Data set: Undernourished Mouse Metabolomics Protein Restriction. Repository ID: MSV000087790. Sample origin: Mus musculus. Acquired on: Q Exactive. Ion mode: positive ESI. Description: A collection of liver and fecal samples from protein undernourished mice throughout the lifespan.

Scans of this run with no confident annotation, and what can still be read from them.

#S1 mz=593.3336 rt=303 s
strong (>30%): 285.1597 [C17H21N2O2+] 343.1650 [C19H23N2O4+] 344.1726 [C19H24N2O4+•] 593.3329 [C33H45N4O6+ (precursor)]
medium (5-30%): 136.0758 [C8H10NO+] 164.0706 [C9H10NO2+] 211.1231 [C14H15N2+] 212.1309 [C14H16N2+•] 225.1385 [C15H17N2+] 468.2488 [C26H34N3O5+ loss of C7H11NO]
Result: Likely formula C33H44N4O6 ([M+H]+, ion C33H45N4O6+). Likely class: Tetrapyrroles and derivatives.
Ranked candidates for C33H44N4O6 [M+H]+: CCC1=C(C)C(CC2=NC(=Cc3[nH]c(CC4NC(=O)C(C)C4CC)c(C)c3CCC(=O)O)C(CCC(=O)O)=C2C)NC1=O (in silico) 0.17; other 0.83

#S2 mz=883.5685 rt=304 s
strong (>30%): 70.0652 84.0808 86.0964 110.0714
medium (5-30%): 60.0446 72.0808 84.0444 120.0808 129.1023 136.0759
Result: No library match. No formula scored well. Low-mass fragments fit 136.0759 C8H10NO+, 129.1023 C6H13N2O+, 120.0808 C8H10N+, 110.0714 C5H8N3+, 86.0964 C5H12N+, 84.0808 C5H10N+, 84.0444 C4H6NO+, 72.0808 C4H10N+, 70.0652 C4H8N+, 60.0446 C2H6NO+.

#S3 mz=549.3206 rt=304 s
strong (>30%): 126.0220 [C2H8NO3S+] 478.2621 [C26H40NO5S+ loss of H9NO3]
medium (5-30%): 105.0699 [C8H9+] 145.1012 [C11H13+] 159.1172 [C12H15+] 171.1169 [C13H15+] 197.1329 [C15H17+] 253.1948 [C19H25+] 307.2416 496.2742 [C26H42NO6S+ loss of 2 H2O + NH3]
Result: [M+NH4]+ of C26H45NO8S; a weak lead is CC(CC(O)C(=O)NCCS(=O)(=O)O)C1CCC2C3C(O)CC4CC(O)CCC4(C)C3CC(O)C12C or something close to it. Likely class: Steroids and steroid derivatives.
Ranked candidates for C26H45NO8S [M+NH4]+: CC(CC(O)C(=O)NCCS(=O)(=O)O)C1CCC2C3C(O)CC4CC(O)CCC4(C)C3CC(O)C12C 0.25; CC(CC(O)C(=O)NCCS(=O)(=O)O)C1CC(O)C2C3C(O)CC4CC(O)CCC4(C)C3CCC12C 0.07; other 0.68

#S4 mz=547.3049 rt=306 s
strong (>30%): 126.0221 [C2H8NO3S+] 387.2524 [C24H35O4+ loss of C2H12N2O4S] 512.2675 [C26H42NO7S+ loss of H2O + NH3]
medium (5-30%): 89.0598 [C4H9O2+] 93.0701 [C7H9+] 95.0855 [C7H11+] 105.0700 [C8H9+] 107.0856 [C8H11+] 133.1010 [C10H13+] 159.1166 [C12H15+]
Result: Ion formula probably C26H47N2O8S+. Another ion of the same compound would help confirm this.

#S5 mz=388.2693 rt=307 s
strong (>30%): 55.0546 [C4H7+] 83.0492 [C5H7O+] 101.0598 [C5H9O2+] 111.0442 [C6H7O2+] 129.0547 [C6H9O3+] 317.2109 [C20H29O3+ loss of H9NO3] 335.2221 [C20H31O4+ loss of 2 H2O + NH3] 353.2321 [C20H33O5+ loss of H2O + NH3]
medium (5-30%): 91.0543 [C7H7+] 181.0862 [C10H13O3+]
Result: Tentatively 6-keto-PGF1a, CCCCCC(O)C=CC1C(O)CC(O)C1CC(=O)CCCCC(=O)O (C20H34O6, [M+NH4]+). Likely class: Fatty Acyls.
Ranked candidates for C20H34O6 [M+NH4]+: 6-keto-PGF1a, CCCCCC(O)C=CC1C(O)CC(O)C1CC(=O)CCCCC(=O)O 0.61; CCCCCC(O)C=CC1C(O)CC2OC(C(O)CCCC(=O)O)CC21 0.05; CCCCCC=CCC(O)C=CC(O)C1CC(O)C(CCCC(=O)O)O1 0.04; other 0.30

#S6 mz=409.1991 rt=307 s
strong (>30%): 409.1979 [C23H30NaO5+ (precursor)]
medium (5-30%): 62.8850 69.0089 89.0595 105.0336 [C7H5O+] 276.1398 307.7112 391.1886 [C23H28NaO4+ loss of H2O]
weak (<5%): 56.0495
Result: Ion formula probably C23H30NaO5+. A better scan would help confirm this.
Ranked candidates for C23H30O5 [M+Na]+: O=C(O)CCCC=CCC1C2CCC(O2)C1C=CC(O)COc1ccccc1 0.04; 17-phenyl trinor Prostaglandin E2, O=C(O)CCCC=CCC1C(=O)CC(O)C1C=CC(O)CCc1ccccc1 0.03; CC(C)=CCCC(C)=CCCC1(C)Oc2c(C=O)c(C=O)cc(O)c2CC1O 0.03; other 0.90

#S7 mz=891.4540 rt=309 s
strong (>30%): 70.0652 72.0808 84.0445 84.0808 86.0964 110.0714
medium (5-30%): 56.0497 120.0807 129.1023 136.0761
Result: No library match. No formula scored well. Low-mass fragments fit 136.0761 C8H10NO+, 129.1023 C6H13N2O+, 120.0807 C8H10N+, 110.0714 C5H8N3+, 86.0964 C5H12N+, 84.0808 C5H10N+, 84.0445 C4H6NO+, 72.0808 C4H10N+, 70.0652 C4H8N+, 56.0497 C3H6N+.

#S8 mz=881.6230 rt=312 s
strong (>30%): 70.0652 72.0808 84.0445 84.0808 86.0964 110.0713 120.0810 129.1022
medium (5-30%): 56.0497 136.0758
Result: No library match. No formula scored well. Low-mass fragments fit 136.0758 C8H10NO+, 120.0810 C8H10N+, 110.0713 C5H8N3+, 86.0964 C5H12N+, 84.0808 C5H10N+, 84.0445 C4H6NO+, 72.0808 C4H10N+, 70.0652 C4H8N+, 56.0497 C3H6N+.

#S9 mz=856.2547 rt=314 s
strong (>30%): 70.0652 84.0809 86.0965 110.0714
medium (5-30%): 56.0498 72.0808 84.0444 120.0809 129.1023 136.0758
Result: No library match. No formula scored well. Low-mass fragments fit 136.0758 C8H10NO+, 129.1023 C6H13N2O+, 120.0809 C8H10N+, 86.0965 C5H12N+, 84.0809 C5H10N+, 84.0444 C4H6NO+, 72.0808 C4H10N+, 70.0652 C4H8N+, 56.0498 C3H6N+.

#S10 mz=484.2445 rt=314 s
strong (>30%): 331.1651 [C18H23N2O4+ loss of C8H11NO2] 359.1595 [C19H23N2O5+ loss of C7H11NO]
medium (5-30%): 110.0602 [C6H8NO+] 152.0708 [C8H10NO2+] 166.0864 [C9H12NO2+] 180.1021 [C10H14NO2+] 257.1276 [C15H17N2O2+] 271.1441 [C16H19N2O2+] 303.1709 [C17H23N2O3+ loss of C9H11NO3] 484.2428 [C26H34N3O6+ (precursor)]
Result: Likely formula C26H33N3O6 ([M+H]+, ion C26H34N3O6+). Likely class: Tetrapyrroles and derivatives.

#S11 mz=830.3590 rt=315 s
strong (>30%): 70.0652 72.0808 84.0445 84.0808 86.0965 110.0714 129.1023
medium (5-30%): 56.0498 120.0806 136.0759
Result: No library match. No formula scored well. Low-mass fragments fit 136.0759 C8H10NO+, 129.1023 C6H13N2O+, 120.0806 C8H10N+, 86.0965 C5H12N+, 84.0808 C5H10N+, 84.0445 C4H6NO+, 72.0808 C4H10N+, 70.0652 C4H8N+, 56.0498 C3H6N+.

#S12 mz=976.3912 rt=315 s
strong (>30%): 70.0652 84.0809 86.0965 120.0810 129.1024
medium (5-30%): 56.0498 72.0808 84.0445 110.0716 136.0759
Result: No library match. No formula scored well. Low-mass fragments fit 136.0759 C8H10NO+, 129.1024 C6H13N2O+, 120.0810 C8H10N+, 86.0965 C5H12N+, 84.0809 C5H10N+, 84.0445 C4H6NO+, 72.0808 C4H10N+, 70.0652 C4H8N+, 56.0498 C3H6N+.

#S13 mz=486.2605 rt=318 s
strong (>30%): 152.0707 [C8H10NO2+] 180.1020 [C10H14NO2+] 194.0811 [C10H12NO3+]
medium (5-30%): 108.0807 [C7H10N+] 134.0604 [C8H8NO+] 166.0861 [C9H12NO2+] 168.1019 [C9H14NO2+] 293.1855 [C16H25N2O3+ loss of C10H11NO3] 305.1853 [C17H25N2O3+ loss of C9H11NO3] 486.2599 [C26H36N3O6+ (precursor)]
Result: Likely formula C26H35N3O6 ([M+H]+, ion C26H36N3O6+).
Ranked candidates for C26H35N3O6 [M+H]+: CCC1C(=O)NC(Cc2[nH]c(Cc3[nH]c(C=O)c(C)c3CCC(=O)O)c(CCC(=O)O)c2C)C1C (in silico) 0.12; other 0.88

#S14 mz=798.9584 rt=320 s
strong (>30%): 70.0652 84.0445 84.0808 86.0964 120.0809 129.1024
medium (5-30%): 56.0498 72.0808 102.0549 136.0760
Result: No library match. No formula scored well. Low-mass fragments fit 136.0760 C8H10NO+, 129.1024 C6H13N2O+, 120.0809 C8H10N+, 102.0549 C4H8NO2+, 86.0964 C5H12N+, 84.0808 C5H10N+, 84.0445 C4H6NO+, 72.0808 C4H10N+, 70.0652 C4H8N+, 56.0498 C3H6N+.

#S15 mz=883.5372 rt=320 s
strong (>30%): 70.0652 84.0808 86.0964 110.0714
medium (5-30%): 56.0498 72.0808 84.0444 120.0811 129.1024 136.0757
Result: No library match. No formula scored well. Low-mass fragments fit 136.0757 C8H10NO+, 129.1024 C6H13N2O+, 120.0811 C8H10N+, 110.0714 C5H8N3+, 86.0964 C5H12N+, 84.0808 C5H10N+, 84.0444 C4H6NO+, 72.0808 C4H10N+, 70.0652 C4H8N+, 56.0498 C3H6N+.

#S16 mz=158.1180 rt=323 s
strong (>30%): 56.0498 [C3H6N+ loss of C5H10O2] 86.0964 [C5H12N+ loss of C3H4O2] 112.1121 [C7H14N+ loss of CH2O2]
medium (5-30%): 69.0699 [C5H9+ loss of C3H7NO2] 70.0652 [C4H8N+ loss of C4H8O2] 102.0550 [C4H8NO2+ loss of C4H8] 130.1232 [C7H16NO+ loss of CO] 158.1174 [C8H16NO2+ (precursor)]
weak (<5%): 55.9346 128.9508
Result: Likely formula C8H15NO2 ([M+H]+, ion C8H16NO2+).
Ranked candidates for C8H15NO2 [M+H]+: 2-(ethenylamino)-4-methylpentanoic acid, C=CNC(CC(C)C)C(=O)O 0.13; 2-methyl-4-(2-methylpropyl)-1,3-oxazolidin-5-one, CC(C)CC1NC(C)OC1=O 0.04; other 0.83

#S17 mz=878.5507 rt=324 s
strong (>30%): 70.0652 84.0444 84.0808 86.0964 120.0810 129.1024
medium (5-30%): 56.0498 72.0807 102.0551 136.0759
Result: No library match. No formula scored well. Low-mass fragments fit 136.0759 C8H10NO+, 129.1024 C6H13N2O+, 120.0810 C8H10N+, 102.0551 C4H8NO2+, 86.0964 C5H12N+, 84.0808 C5H10N+, 84.0444 C4H6NO+, 72.0807 C4H10N+, 70.0652 C4H8N+, 56.0498 C3H6N+.

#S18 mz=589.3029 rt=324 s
strong (>30%): 333.1827 [C18H25N2O4+] 346.1909 [C22H24N3O+] 348.2069 [C22H26N3O+] 464.2176 [C26H30N3O5+ loss of C7H11NO] 465.2255 589.3021 [C33H41N4O6+ (precursor)]
medium (5-30%): 299.1389 [C17H19N2O3+] 318.1595 [C20H20N3O+] 392.1956 [C23H26N3O3+ loss of C10H15NO3] 406.2135 [C24H28N3O3+ loss of C9H13NO3]
Result: Likely formula C33H40N4O6 ([M+H]+, ion C33H41N4O6+). Likely class: Tetrapyrroles and derivatives.
Ranked candidates for C33H40N4O6 [M+H]+: CC=C1C(=CC2=NC(=Cc3[nH]c(CC4NC(=O)C(CC)=C4C)c(C)c3CCC(=O)O)C(CCC(=O)O)=C2C)NC(=O)C1C (in silico) 0.10; other 0.90

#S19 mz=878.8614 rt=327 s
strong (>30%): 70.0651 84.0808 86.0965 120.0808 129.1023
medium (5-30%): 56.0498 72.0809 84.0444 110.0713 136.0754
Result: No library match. No formula scored well. Low-mass fragments fit 129.1023 C6H13N2O+, 120.0808 C8H10N+, 110.0713 C5H8N3+, 86.0965 C5H12N+, 84.0808 C5H10N+, 84.0444 C4H6NO+, 72.0809 C4H10N+, 70.0651 C4H8N+, 56.0498 C3H6N+.

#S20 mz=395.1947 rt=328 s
strong (>30%): 212.1068 [C14H14NO+ loss of C9H13NO3] 226.1224 [C15H16NO+ loss of C8H11NO3] 271.1202 [C16H17NO3+•] 272.1279 [C16H18NO3+ loss of C7H9NO] 395.1962 [C23H27N2O4+ (precursor)]
medium (5-30%): 96.0806 [C6H10N+] 105.0698 [C8H9+] 120.0809 [C8H10N+] 124.0759 [C7H10NO+] 198.0916 [C13H12NO+ loss of C10H15NO3]
Result: Ion formula probably C23H27N2O4+. A better scan would help confirm this.

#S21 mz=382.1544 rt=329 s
strong (>30%): 182.0496 [C6H8N5S+] 250.1120 [C11H16N5S+ from *n1cnc2c(NCC=C(C)C)nc(SC)nc21] 382.1541 [C16H24N5O4S+ (precursor)]
medium (5-30%): 69.0700 [C5H9+ from *CC=C(C)C] 134.0461 [C5H4N5+] 194.0497 [C7H8N5S+ loss of C9H16O4]
weak (<5%): 57.0338 106.0653 152.0568 165.0232
Result: [M+H]+ of C16H23N5O4S, probably CSc1nc(NCC=C(C)C)c2ncn(C3OC(CO)C(O)C3O)c2n1. Likely class: Purine nucleosides.
Ranked candidates for C16H23N5O4S [M+H]+: CSc1nc(NCC=C(C)C)c2ncn(C3OC(CO)C(O)C3O)c2n1 0.78; other 0.22

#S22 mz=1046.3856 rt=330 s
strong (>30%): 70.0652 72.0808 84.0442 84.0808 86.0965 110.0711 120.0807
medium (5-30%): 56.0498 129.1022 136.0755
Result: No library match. No formula scored well. Low-mass fragments fit 129.1022 C6H13N2O+, 120.0807 C8H10N+, 110.0711 C5H8N3+, 86.0965 C5H12N+, 84.0808 C5H10N+, 84.0442 C4H6NO+, 72.0808 C4H10N+, 70.0652 C4H8N+, 56.0498 C3H6N+.

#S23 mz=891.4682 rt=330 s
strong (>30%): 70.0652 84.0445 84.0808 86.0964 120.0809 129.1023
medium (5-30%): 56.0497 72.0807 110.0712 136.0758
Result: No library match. No formula scored well. Low-mass fragments fit 136.0758 C8H10NO+, 129.1023 C6H13N2O+, 120.0809 C8H10N+, 110.0712 C5H8N3+, 86.0964 C5H12N+, 84.0808 C5H10N+, 84.0445 C4H6NO+, 72.0807 C4H10N+, 70.0652 C4H8N+, 56.0497 C3H6N+.

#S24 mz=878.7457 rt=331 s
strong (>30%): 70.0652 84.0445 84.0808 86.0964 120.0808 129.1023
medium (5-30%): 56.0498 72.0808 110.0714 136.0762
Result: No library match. No formula scored well. Low-mass fragments fit 136.0762 C8H10NO+, 129.1023 C6H13N2O+, 120.0808 C8H10N+, 86.0964 C5H12N+, 84.0808 C5H10N+, 84.0445 C4H6NO+, 72.0808 C4H10N+, 70.0652 C4H8N+, 56.0498 C3H6N+.

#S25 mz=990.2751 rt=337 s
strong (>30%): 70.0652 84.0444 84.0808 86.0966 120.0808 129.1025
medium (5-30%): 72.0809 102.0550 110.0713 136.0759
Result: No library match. No formula scored well. Low-mass fragments fit 136.0759 C8H10NO+, 129.1025 C6H13N2O+, 120.0808 C8H10N+, 110.0713 C5H8N3+, 102.0550 C4H8NO2+, 86.0966 C5H12N+, 84.0808 C5H10N+, 84.0444 C4H6NO+, 72.0809 C4H10N+, 70.0652 C4H8N+.

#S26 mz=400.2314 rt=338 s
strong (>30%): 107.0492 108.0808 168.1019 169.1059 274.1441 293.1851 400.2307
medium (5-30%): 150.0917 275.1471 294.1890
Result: Likely formula C23H30N2O4 ([M+H]+, ion C23H31N2O4+). The selected precursor is its M+1 isotope peak.

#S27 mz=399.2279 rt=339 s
strong (>30%): 107.0492 [C7H7O+] 108.0808 [C7H10N+] 150.0915 [C9H12NO+] 168.1020 [C9H14NO2+] 274.1435 [C16H20NO3+ loss of C7H11NO] 293.1858 [C16H25N2O3+ loss of C7H6O] 399.2271 [C23H31N2O4+ (precursor)]
medium (5-30%): 83.0855 [C6H11+] 214.1224 [C14H16NO+ loss of C9H15NO3] 275.1758 [C16H23N2O2+ loss of C7H8O2]
Result: Likely formula C23H30N2O4 ([M+H]+, ion C23H31N2O4+).

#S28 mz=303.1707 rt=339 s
strong (>30%): 243.1491 [C15H19N2O+ loss of C2H4O2] 303.1700 [C17H23N2O3+ (precursor)]
medium (5-30%): 120.0806 [C8H10N+ loss of C9H13NO3] 124.0756 [C7H10NO+ loss of C10H13NO2] 148.0757 [C9H10NO+ loss of C8H13NO2] 166.0863 [C9H12NO2+ loss of C8H11NO] 180.1016 [C10H14NO2+ loss of C7H9NO] 215.1182 [C13H15N2O+ loss of C4H8O2] 228.1251 229.1328 [C14H17N2O+ loss of C3H6O2]
Result: [M+H]+ of C17H22N2O3; a weak lead is CCC1=C(C)C(=O)NC1=Cc1[nH]c(C)c(CCC(=O)O)c1C or something close to it. Likely class: Tetrapyrroles and derivatives.
Ranked candidates for C17H22N2O3 [M+H]+: CCC1=C(C)C(=O)NC1=Cc1[nH]c(C)c(CCC(=O)O)c1C 0.20; CCC1=C(CC)C(=Cc2[nH]cc(CCC(=O)O)c2C)NC1=O 0.04; CCC1=C(C)C(=O)NC1=Cc1cc(C)c(CCCC(=O)O)[nH]1 0.03; other 0.73

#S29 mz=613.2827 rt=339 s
strong (>30%): 126.0220 [C2H8NO3S+] 337.2520 462.2668 480.2774 498.2883
medium (5-30%): 199.1484 [C15H19+] 209.1326 227.1429 [C16H19O+] 319.2417 516.2982 [C26H46NO7S+ loss of H3NO3S]
Result: [M+NH4]+ of C26H45NO10S2; a weak lead is 3-Sulfocholyltaurine, CC(CCC(=O)NCCS(=O)(=O)O)C1CCC2C3C(O)CC4CC(OS(=O)(=O)O)CCC4(C)C3CC(O)C12C or something close to it. Likely class: Steroids and steroid derivatives.
Ranked candidates for C26H45NO10S2 [M+NH4]+: 3-Sulfocholyltaurine, CC(CCC(=O)NCCS(=O)(=O)O)C1CCC2C3C(O)CC4CC(OS(=O)(=O)O)CCC4(C)C3CC(O)C12C 0.26; CC(CCC(=O)NCCS(=O)(=O)O)C1CCC2C3C(OS(=O)(=O)O)CC4CC(O)CCC4(C)C3CC(O)C12C 0.16; other 0.58

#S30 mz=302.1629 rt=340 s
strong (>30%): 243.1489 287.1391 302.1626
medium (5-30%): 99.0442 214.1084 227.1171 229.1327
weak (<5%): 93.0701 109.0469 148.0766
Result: Reads as calcium adduct ion (CaC11H26N4O3+).
